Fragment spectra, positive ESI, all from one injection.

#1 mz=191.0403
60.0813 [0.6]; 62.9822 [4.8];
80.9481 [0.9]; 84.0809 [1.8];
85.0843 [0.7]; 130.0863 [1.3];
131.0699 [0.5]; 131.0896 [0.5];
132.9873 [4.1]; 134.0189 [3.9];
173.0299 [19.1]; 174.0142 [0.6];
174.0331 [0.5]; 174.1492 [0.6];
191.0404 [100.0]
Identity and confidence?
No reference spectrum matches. Formula: undetermined. Mass differences fit H2O to 173.0299. Observed at 16 s.

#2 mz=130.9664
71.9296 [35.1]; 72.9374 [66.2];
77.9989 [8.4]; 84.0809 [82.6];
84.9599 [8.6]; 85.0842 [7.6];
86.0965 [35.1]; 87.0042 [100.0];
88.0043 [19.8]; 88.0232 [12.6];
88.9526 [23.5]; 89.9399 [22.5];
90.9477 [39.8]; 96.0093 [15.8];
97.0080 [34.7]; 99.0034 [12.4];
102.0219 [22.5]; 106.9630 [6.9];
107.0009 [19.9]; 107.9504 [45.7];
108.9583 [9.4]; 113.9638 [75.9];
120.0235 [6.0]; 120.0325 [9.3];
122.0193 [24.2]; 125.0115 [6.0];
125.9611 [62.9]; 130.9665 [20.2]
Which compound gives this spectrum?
Likely iron adduct ion: FeC2H5NO2+. A better scan would help confirm this. Observed at 13 s.

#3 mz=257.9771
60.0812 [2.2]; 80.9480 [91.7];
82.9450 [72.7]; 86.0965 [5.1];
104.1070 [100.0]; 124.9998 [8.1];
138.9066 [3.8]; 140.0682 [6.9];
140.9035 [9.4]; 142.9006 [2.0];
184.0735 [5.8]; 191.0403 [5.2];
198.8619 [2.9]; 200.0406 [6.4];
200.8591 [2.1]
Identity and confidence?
Reads as inorganic or metal-containing ion. A better scan would help confirm this. Observed at 14 s.

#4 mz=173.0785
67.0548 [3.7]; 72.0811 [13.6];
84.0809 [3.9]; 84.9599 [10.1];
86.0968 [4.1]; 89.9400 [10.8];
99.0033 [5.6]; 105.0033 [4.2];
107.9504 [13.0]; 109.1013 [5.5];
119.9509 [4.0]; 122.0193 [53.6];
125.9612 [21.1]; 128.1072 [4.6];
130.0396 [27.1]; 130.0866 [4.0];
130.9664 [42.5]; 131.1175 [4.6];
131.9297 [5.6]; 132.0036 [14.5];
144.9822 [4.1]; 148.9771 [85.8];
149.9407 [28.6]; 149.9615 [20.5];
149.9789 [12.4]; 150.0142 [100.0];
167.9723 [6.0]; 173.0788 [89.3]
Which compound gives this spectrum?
Reads as inorganic or metal-containing ion. A better scan would help confirm this. Observed at 13 s.

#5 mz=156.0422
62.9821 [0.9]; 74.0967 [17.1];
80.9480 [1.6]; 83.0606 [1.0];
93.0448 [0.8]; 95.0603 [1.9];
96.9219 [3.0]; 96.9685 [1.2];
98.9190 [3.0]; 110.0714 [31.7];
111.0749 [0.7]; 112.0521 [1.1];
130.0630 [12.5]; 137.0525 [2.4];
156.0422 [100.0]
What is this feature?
Reads as inorganic or metal-containing ion. A better scan would help confirm this. Observed at 15 s.

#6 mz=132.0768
69.0702 [2.6]; 70.0655 [2.1];
86.0965 [42.6]; 87.0554 [3.3];
90.0550 [100.0] (C3H8NO2+ (loss of CH2N2)); 114.0663 [2.3];
132.0768 [60.0] (C4H10N3O2+ precursor)
What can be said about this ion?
[M+H]+ of C4H9N3O2, probably Creatine, CN(CC(=O)O)C(=N)N. Observed at 17 s.
Candidates for C4H9N3O2 [M+H]+, with the chance of each: Creatine, CN(CC(=O)O)C(=N)N 89%; none of these 11%

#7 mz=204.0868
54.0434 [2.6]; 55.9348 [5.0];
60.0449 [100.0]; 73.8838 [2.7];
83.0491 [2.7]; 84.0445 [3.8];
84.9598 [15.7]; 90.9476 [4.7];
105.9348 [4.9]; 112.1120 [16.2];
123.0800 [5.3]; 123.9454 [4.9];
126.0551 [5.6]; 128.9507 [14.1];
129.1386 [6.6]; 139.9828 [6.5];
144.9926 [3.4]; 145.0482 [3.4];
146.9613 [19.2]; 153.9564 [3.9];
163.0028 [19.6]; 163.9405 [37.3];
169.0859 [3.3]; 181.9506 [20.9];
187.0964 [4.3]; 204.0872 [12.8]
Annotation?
Composition C8H14NO5+; not identified further. A better scan would help confirm this. Observed at 12 s.

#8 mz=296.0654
80.9481 [2.1]; 86.0965 [15.8] (C5H12N+);
90.9767 [3.6]; 104.1070 [100.0] (C5H14NO+ choline);
105.1103 [2.3]; 112.8958 [4.5];
120.0031 [2.5]; 125.0209 [7.8];
134.0188 [2.6]; 160.0346 [2.6];
169.9860 [27.0]; 176.0294 [4.3];
177.0611 [2.2]; 184.0946 [11.8];
236.9927 [27.7] (C5H11KO6P+ (loss of C3H9N)); 296.0657 [29.9] (C8H20KNO6P+ precursor)
Annotation?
[M+K]+ of C8H20NO6P, probably Glycero-3-phosphocholine, C[N+](C)(C)CCOP(=O)([O-])OCC(O)CO. Observed at 17 s.
Candidates for C8H20NO6P [M+K]+, with the chance of each: Glycero-3-phosphocholine, C[N+](C)(C)CCOP(=O)([O-])OCC(O)CO 80%; none of these 20%

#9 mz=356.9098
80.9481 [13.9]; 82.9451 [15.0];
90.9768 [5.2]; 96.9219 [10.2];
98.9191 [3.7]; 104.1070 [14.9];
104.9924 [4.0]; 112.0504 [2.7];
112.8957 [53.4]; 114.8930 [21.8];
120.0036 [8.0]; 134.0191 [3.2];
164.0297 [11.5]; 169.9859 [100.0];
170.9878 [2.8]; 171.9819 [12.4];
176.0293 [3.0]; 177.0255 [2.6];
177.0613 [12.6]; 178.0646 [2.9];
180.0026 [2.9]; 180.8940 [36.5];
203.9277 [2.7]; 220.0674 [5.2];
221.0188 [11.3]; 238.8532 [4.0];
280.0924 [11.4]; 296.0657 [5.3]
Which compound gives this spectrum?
Reads as inorganic or metal-containing ion. Observed at 14 s.

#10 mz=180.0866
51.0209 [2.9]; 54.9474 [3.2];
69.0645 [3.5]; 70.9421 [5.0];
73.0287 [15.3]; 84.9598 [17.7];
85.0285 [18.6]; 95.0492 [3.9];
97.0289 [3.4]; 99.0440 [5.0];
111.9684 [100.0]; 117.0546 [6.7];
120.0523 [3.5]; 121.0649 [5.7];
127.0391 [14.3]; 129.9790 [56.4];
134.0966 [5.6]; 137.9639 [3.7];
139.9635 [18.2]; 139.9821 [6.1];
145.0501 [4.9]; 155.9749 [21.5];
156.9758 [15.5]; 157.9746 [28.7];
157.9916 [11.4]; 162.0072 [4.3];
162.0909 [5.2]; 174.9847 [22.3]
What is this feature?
Best ion formula, uncertain: C6H14NO5+. Much of the strong signal is not assigned to this ion. Observed at 12 s.

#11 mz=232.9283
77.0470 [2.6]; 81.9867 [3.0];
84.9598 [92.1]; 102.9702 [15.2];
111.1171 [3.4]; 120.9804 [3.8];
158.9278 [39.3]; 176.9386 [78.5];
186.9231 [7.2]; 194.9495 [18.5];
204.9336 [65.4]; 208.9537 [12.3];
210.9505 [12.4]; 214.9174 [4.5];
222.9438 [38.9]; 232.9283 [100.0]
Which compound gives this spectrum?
Reads as inorganic or metal-containing ion. Observed at 12 s.

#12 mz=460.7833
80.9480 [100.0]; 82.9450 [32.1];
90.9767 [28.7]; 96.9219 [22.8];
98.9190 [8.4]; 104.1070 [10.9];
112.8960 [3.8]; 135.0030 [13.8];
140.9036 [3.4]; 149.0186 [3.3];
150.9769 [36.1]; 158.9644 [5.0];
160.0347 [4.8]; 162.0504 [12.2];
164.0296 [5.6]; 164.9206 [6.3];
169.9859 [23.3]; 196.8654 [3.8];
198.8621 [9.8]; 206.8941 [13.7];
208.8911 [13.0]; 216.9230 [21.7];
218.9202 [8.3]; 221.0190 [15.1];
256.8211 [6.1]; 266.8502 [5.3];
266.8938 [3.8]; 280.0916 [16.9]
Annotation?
Reads as inorganic or metal-containing ion. Observed at 16 s.

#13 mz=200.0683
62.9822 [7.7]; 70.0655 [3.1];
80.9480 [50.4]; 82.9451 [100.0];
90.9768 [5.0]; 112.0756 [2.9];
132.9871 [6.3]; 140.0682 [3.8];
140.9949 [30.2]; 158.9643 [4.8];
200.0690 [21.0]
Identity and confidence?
Composition C7H15KNO3+; not identified further. This ion alone may not settle the call. Much of the strong signal is not assigned to this ion. Observed at 16 s.

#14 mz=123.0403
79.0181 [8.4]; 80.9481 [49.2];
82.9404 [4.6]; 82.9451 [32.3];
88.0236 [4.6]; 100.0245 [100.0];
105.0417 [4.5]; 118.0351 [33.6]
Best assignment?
Likely magnesium adduct ion: MgC4H7N2O+. Observed at 14 s.

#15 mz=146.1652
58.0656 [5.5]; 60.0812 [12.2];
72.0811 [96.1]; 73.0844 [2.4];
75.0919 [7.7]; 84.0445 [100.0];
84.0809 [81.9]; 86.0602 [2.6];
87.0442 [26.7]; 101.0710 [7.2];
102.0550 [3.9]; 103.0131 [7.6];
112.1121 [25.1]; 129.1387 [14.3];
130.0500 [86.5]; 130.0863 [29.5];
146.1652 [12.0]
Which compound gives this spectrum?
Composition C7H20N3+; not identified further. Much of the strong signal is not assigned to this ion. Observed at 17 s.
